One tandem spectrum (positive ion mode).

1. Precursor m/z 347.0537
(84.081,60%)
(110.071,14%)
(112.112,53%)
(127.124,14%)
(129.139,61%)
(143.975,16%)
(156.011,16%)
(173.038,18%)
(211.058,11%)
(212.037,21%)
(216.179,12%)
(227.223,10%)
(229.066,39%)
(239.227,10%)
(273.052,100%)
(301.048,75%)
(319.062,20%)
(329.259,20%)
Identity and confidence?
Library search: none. Formula: undetermined. Precursor loses CH2O2 to 301.048, C2H2O3 to 273.052, C8H13NO5 to 143.975. By mass alone: 129.139 C7H17N2+, 112.112 C7H14N+, 110.071 C5H8N3+, 84.081 C5H10N+. It comes off at 4.0 min. Energy setting: 32.

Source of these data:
Species: Homo sapiens
MS platform: Thermo Q Exactive HF-X Orbitrap
Study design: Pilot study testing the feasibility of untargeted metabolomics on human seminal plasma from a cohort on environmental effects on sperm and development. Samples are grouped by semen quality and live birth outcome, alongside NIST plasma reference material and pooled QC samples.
Material: seminal plasma
Clinical group: low semen quality
Birth outcome: Not-live birth
Sample metadata: seminal quality: LSQ
Data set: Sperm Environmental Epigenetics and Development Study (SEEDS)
